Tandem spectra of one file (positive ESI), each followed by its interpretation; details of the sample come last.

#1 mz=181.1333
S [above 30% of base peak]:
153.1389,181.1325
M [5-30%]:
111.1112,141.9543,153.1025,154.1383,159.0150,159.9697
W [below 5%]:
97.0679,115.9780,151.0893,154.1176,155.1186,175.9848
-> Likely formula C10H16N2O ([M+H]+, ion C10H17N2O+). RT = 37 s

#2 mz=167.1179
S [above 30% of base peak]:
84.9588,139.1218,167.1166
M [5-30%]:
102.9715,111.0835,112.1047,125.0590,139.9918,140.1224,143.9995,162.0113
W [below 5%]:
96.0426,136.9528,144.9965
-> Best ion formula, uncertain: C9H15N2O+. RT = 43 s

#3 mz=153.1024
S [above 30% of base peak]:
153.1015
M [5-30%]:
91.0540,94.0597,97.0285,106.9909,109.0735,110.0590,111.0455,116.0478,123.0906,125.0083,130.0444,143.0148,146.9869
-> Best ion formula, uncertain: C8H13N2O+. RT = 94 s

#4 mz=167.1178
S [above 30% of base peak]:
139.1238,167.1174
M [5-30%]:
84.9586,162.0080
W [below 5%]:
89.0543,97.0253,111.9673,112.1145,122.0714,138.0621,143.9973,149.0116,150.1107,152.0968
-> Best ion formula, uncertain: C9H15N2O+. RT = 144 s.
Fragment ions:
  m/z 139.1238 C8H15N2+ loss of CO
  m/z 167.1174 precursor

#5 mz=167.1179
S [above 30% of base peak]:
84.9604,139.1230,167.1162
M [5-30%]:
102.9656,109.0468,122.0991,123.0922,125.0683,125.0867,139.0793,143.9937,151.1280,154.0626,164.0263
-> Best ion formula, uncertain: C9H15N2O+. RT = 209 s

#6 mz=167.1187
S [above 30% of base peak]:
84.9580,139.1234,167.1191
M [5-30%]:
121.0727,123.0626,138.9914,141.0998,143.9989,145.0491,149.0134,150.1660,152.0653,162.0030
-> Neutral losses: CO to 139.1234. RT = 370 s

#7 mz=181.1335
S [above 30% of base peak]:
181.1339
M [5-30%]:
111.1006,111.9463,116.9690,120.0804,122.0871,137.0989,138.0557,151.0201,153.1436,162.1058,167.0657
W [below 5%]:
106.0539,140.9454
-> Unassigned. RT = 390 s

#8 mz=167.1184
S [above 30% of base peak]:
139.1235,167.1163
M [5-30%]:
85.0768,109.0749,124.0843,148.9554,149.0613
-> Best ion formula, uncertain: C9H15N2O+. RT = 490 s.
Fragment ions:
  m/z 85.0768 C4H9N2+ loss of C5H6O
  m/z 109.0749 C6H9N2+ loss of C3H6O
  m/z 139.1235 C8H15N2+ loss of CO
  m/z 167.1163 precursor

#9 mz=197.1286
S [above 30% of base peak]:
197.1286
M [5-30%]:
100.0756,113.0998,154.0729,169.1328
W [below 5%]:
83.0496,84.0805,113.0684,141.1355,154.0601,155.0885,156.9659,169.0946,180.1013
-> Best ion formula, uncertain: C10H17N2O2+. RT = 646 s.
Fragment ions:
  m/z 83.0496 C5H7O+ loss of C5H10N2O
  m/z 84.0805 C5H10N+ loss of C5H7NO2
  m/z 100.0756 C5H10NO+ loss of C5H7NO
  m/z 154.0729 C7H10N2O2+•
  m/z 169.1328 C9H17N2O+ loss of CO
  m/z 180.1013 C10H14NO2+ loss of NH3
  m/z 197.1286 precursor

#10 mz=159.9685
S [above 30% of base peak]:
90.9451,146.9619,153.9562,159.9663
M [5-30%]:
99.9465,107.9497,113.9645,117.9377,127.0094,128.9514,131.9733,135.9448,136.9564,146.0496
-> Likely inorganic or metal-containing ion. RT = 652 s

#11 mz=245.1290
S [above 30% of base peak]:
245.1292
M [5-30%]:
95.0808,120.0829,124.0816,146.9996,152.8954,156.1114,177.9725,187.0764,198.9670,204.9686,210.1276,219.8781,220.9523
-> Best ion formula, uncertain: C14H17N2O2+. RT = 656 s

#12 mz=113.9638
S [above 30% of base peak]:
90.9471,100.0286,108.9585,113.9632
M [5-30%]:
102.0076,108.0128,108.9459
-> Likely inorganic or metal-containing ion. A better scan would help confirm this. RT = 671 s

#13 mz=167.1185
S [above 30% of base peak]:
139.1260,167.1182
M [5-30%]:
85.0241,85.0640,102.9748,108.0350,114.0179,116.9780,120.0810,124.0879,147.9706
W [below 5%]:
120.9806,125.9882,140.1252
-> Best ion formula, uncertain: C9H15N2O+. A better scan would help confirm this. RT = 685 s

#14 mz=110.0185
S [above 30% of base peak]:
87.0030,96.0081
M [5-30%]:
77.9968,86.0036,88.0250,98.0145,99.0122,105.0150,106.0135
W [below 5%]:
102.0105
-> Probably not a sample metabolite as such: magnesium adduct ion, MgC2H7O2Na+. RT = 749 s

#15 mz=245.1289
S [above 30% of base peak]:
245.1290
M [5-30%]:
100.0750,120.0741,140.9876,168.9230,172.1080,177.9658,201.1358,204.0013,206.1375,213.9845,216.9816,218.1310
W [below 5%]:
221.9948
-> Best ion formula, uncertain: C14H17N2O2+. A better scan would help confirm this. RT = 764 s

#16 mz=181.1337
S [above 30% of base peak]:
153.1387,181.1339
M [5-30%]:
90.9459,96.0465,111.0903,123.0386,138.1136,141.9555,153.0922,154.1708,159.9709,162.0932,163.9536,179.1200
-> Likely formula C10H16N2O ([M+H]+, ion C10H17N2O+). RT = 776 s.
Fragment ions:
  m/z 111.0903 C6H11N2+ loss of C4H6O
  m/z 153.1387 C9H17N2+ loss of CO
  m/z 181.1339 precursor

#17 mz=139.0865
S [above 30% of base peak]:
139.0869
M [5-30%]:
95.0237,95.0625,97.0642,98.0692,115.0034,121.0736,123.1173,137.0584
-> Best ion formula, uncertain: C7H11N2O+. RT = 780 s

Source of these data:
Study organism: Homo sapiens
MS platform: maXis
Medium: reinforced clostridial medium
Method: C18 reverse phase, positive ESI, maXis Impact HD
Extract: SPE, 100% methanol elution
Strain: Parabacteroides goldsteinii CC87F
Setting: anaerobic
Material: culture supernatant
Data set: HMP cultures full set
Tags: bacteria, cultures, gut
Accession: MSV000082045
